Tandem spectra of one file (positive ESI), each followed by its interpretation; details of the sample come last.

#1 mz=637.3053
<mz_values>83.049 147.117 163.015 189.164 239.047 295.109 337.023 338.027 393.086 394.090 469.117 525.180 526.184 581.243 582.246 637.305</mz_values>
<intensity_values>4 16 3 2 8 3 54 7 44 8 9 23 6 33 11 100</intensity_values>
<ion>"C5H7O+" "C11H15+" "C5H8O4P+" "C14H21+" "C11H12O4P+" "C15H20O4P+" "C11H15O8P2+" "" "C15H23O8P2+" "" "C21H27O8P2+" "C25H35O8P2+" "" "C29H43O8P2+" "" "C33H51O8P2+ precursor"</ion>
-> Best ion formula, uncertain: C33H51O8P2+. Estimated probability 0.58. RT 15.0 min.
Possible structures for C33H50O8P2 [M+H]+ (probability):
  CC(C)(C)c1ccc(OP2(=O)OCC3(CO2)COP(=O)(Oc2ccc(C(C)(C)C)cc2C(C)(C)C)OC3)c(C(C)(C)C)c1 47%
  not listed 53%

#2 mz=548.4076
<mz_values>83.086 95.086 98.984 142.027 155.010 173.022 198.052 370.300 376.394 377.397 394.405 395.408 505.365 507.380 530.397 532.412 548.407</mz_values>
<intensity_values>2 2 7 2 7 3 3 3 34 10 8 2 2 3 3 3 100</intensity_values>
<ion>"C6H11+" "C7H11+" "H4O4P+" "C2H9NO4P+" "C3H8O5P+" "C3H10O6P+" "C5H13NO5P+" "" "C26H50N+" "" "C26H52NO+" "" "C27H54O6P+" "C27H56O6P+" "C29H57NO5P+" "" "C29H59NO6P+ precursor"</ion>
-> Probably LPE O-24:2, C29H58NO6P, as [M+H]+. Estimated probability 0.79. RT 15.6 min.

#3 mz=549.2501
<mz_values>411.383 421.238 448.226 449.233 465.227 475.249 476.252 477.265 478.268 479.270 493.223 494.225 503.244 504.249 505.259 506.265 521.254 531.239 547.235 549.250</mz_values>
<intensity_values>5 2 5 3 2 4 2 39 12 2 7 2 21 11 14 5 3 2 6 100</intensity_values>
<ion>"" "" "C31H30NO2+" "C29H29N4O+" "C29H29N4O2+" "C31H31N4O+" "" "C31H33N4O+" "" "" "C30H29N4O3+" "" "C32H31N4O2+" "" "C32H33N4O2+" "" "C32H33N4O3+" "C33H31N4O3+" "" "C33H33N4O4+ precursor"</ion>
-> Tentatively C=Cc1c(C)c2cc3nc4c5c6nc(cc7[nH]c(cc1[nH]2)c(C)c7CC)C(C)=C6C(=O)OC5(O)C(=O)CCC4C3C or a related isomer (C33H32N4O4, [M+H]+). Class: Tetrapyrroles and derivatives. Estimated probability 0.50. RT 15.4 min.
Possible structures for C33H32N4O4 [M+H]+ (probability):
  C=Cc1c(C)c2cc3nc4c5c6nc(cc7[nH]c(cc1[nH]2)c(C)c7CC)C(C)=C6C(=O)OC5(O)C(=O)CCC4C3C 35%
  C=CC1=C(C)c2cc3[nH]c(c4c5[nH]c(cc6nc(cc1n2)C(C)=C6CC)c(C)c5C(=O)OC4=O)C(CCC=O)C3C (in silico) 4%
  not listed 61%

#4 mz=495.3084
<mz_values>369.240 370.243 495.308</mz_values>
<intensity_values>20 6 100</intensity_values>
<ion>"C22H34NaO3+" "" "C29H44NaO5+ precursor"</ion>
-> Best ion formula, uncertain: C29H44NaO5+. Class: Steroids and steroid derivatives. Estimated probability 0.63. RT 14.9 min.

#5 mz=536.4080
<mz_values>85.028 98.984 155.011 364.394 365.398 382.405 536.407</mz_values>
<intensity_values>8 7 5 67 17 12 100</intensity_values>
<ion>"C4H5O2+" "H4O4P+" "C3H8O5P+" "C25H50N+" "" "C25H52NO+" "C28H59NO6P+ precursor"</ion>
-> A weak lead: LPE O-23:1, C28H58NO6P, [M+H]+. Estimated probability 0.74. RT 16.4 min.

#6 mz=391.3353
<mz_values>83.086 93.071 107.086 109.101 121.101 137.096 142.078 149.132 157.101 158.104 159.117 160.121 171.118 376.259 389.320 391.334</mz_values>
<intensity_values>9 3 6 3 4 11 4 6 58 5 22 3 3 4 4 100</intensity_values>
<ion>"C6H11+" "C7H9+" "C8H11+" "C8H13+" "C9H13+" "" "" "C11H17+" "C12H13+" "" "C12H15+" "" "C13H15+" "" "" "C29H43+ precursor"</ion>
-> Best ion formula, uncertain: C29H43+. This ion alone may not settle the call. Estimated probability 0.69. RT 16.5 min.

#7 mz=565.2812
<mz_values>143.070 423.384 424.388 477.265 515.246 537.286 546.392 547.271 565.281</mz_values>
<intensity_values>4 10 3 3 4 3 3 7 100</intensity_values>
<ion>"C7H11O3+" "" "" "C31H33N4O+" "C33H31N4O2+" "C33H37N4O3+" "" "C34H35N4O3+" "C34H37N4O4+ precursor"</ion>
-> Best ion formula, uncertain: C34H37N4O4+. This scan alone may not settle the call. Estimated probability 0.80. RT 15.8 min.
Possible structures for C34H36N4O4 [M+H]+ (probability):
  C=CC1=C(C)C2=NC1=Cc1[nH]c(c(=CC)c1C)=Cc1[nH]c(c(CCC(=O)O)c1C)C=c1[nH]c(c(C)c1CCC(=O)O)=C2 12%
  C=Cc1c(C)c2[nH]c1=Cc1[nH]c(c(=CC)c1C)=Cc1[nH]c(c(CCC(=O)O)c1C)C=C1N=C(C=2)C(C)=C1CCC(=O)O 5%
  C=Cc1c2[nH]c(c1C)Cc1[nH]c(c(C)c1C=C)C=C1N=C(C=c3[nH]c(c(C)c3CCC(=O)O)=C2)C(CCC(=O)O)=C1C 3%
  not listed 80%

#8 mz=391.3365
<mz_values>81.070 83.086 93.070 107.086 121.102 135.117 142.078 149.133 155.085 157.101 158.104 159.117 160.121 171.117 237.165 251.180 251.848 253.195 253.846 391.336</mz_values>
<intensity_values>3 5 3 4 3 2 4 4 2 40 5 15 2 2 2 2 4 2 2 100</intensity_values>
<ion>"C6H9+" "C6H11+" "C7H9+" "C8H11+" "C9H13+" "C10H15+" "" "C11H17+" "C12H11+" "C12H13+" "" "C12H15+" "" "C13H15+" "C18H21+" "C19H23+" "" "C19H25+" "" "C29H43+ precursor"</ion>
-> Best ion formula, uncertain: C29H43+. This ion alone may not settle the call. Estimated probability 0.59. RT 14.3 min.

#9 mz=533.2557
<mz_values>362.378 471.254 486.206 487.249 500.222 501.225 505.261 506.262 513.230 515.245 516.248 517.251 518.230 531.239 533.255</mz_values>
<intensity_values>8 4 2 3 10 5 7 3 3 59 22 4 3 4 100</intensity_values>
<ion>"" "C32H31N4+" "" "C32H31N4O+" "C32H28N4O2+•" "" "C32H33N4O2+" "" "" "C33H31N4O2+" "" "" "" "" "C33H33N4O3+ precursor"</ion>
-> Best ion formula, uncertain: C33H33N4O3+. Estimated probability 0.60. RT 15.2 min.

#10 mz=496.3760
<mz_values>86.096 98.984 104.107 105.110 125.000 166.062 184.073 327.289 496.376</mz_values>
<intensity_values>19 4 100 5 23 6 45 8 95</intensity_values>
<ion>"C5H12N+" "H4O4P+" "C5H14NO+" "" "C2H6O4P+" "" "C5H15NO4P+" "C20H39O3+" "C25H55NO6P+ precursor"</ion>
-> Probably LPC O-17:0, C25H54NO6P, as [M+H]+. Estimated probability 0.79. RT 10.9 min.

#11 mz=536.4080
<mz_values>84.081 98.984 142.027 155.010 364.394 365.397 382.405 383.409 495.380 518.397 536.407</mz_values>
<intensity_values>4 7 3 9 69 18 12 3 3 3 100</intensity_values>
<ion>"C5H10N+" "H4O4P+" "C2H9NO4P+" "C3H8O5P+" "C25H50N+" "" "C25H52NO+" "" "C26H56O6P+" "C28H57NO5P+" "C28H59NO6P+ precursor"</ion>
-> A weak lead: LPE O-23:1, C28H58NO6P, [M+H]+. Estimated probability 0.74. RT 15.9 min.

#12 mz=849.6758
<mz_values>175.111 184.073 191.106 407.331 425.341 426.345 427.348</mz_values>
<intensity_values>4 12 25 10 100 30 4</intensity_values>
<ion>"C12H15O+" "C9H12O4+•" "C12H15O2+" "C29H43O+" "C29H45O2+" "" ""</ion>
-> Best ion formula, uncertain: C58H89O4+. Class: Steroids and steroid derivatives. Estimated probability 0.75. RT 15.9 min.

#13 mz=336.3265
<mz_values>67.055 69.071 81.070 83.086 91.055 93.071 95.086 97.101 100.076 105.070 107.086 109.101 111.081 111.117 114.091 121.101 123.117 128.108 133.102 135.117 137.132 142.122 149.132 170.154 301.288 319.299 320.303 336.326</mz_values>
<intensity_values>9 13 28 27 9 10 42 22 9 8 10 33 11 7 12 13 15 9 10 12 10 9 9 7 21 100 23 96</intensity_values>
<ion>"C5H7+" "C5H9+" "C6H9+" "C6H11+" "C7H7+" "C7H9+" "C7H11+" "C7H13+" "C5H10NO+" "C8H9+" "C8H11+" "C8H13+" "C7H11O+" "C8H15+" "C6H12NO+" "C9H13+" "C9H15+" "C7H14NO+" "C10H13+" "C10H15+" "C10H17+" "C8H16NO+" "C11H17+" "C10H20NO+" "C22H37+" "C22H39O+" "" "C22H42NO+ precursor"</ion>
-> A weak lead: FA 22:2 amide, C22H41NO, [M+H]+. Estimated probability 0.59. RT 15.8 min.

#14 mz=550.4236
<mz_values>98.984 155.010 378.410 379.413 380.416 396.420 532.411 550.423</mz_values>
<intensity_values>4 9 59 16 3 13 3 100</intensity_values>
<ion>"H4O4P+" "C3H8O5P+" "C26H52N+" "" "" "C26H54NO+" "C29H59NO5P+" "C29H61NO6P+ precursor"</ion>
-> Likely formula C29H60NO6P ([M+H]+, ion C29H61NO6P+). Class: Glycerophospholipids. Estimated probability 0.92. RT 16.3 min.

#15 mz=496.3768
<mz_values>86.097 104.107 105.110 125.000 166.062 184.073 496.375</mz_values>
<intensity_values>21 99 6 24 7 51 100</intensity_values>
<ion>"C5H12N+" "C5H14NO+" "" "C2H6O4P+" "C5H13NO3P+" "C5H15NO4P+" "C25H55NO6P+ precursor"</ion>
-> Probably LPC O-17:0, C25H54NO6P, as [M+H]+. Estimated probability 0.80. RT 11.4 min.

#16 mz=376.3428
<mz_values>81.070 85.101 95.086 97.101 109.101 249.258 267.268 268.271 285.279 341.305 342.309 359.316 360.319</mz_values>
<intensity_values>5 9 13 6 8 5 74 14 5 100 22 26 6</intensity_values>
<ion>"C6H9+" "C6H13+" "C7H11+" "C7H13+" "C8H13+" "C18H33+" "C18H35O+" "" "C18H37O2+" "C21H41O3+" "" "C21H43O4+" ""</ion>
-> Probably MG 18:0, C21H42O4, as [M+NH4]+. Estimated probability 0.75. RT 15.6 min.

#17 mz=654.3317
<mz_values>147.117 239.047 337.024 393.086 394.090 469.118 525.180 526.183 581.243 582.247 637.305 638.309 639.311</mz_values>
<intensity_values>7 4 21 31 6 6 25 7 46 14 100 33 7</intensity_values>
<ion>"C11H15+" "C11H12O4P+" "C11H15O8P2+" "C15H23O8P2+" "" "C21H27O8P2+" "C25H35O8P2+" "" "C29H43O8P2+" "" "C33H51O8P2+" "" ""</ion>
-> Best ion formula, uncertain: C33H54NO8P2+. This ion alone may not settle the call. Estimated probability 0.65. RT 15.0 min.

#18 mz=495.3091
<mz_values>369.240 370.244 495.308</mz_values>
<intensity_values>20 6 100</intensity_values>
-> Best ion formula, uncertain: C29H44NaO5+. Estimated probability 0.63. RT 14.9 min.

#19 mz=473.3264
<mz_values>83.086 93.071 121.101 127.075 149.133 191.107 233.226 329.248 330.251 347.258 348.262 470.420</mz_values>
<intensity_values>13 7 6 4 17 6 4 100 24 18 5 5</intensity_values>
<ion>"C6H11+" "C7H9+" "C9H13+" "C7H11O2+" "C11H17+" "C12H15O2+" "C17H29+" "C22H33O2+" "" "C22H35O3+" "" ""</ion>
-> Best ion formula, uncertain: C29H45O5+. Estimated probability 0.79. RT 14.9 min.

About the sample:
Organism: Agelas (sponge)
Study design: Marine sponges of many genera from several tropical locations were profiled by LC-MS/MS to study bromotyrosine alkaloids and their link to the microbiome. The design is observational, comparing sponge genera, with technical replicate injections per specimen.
Setting: Solomon Islands
Material: frozen sponge tissue
Extract: dichloromethane-methanol (1:1)
Method: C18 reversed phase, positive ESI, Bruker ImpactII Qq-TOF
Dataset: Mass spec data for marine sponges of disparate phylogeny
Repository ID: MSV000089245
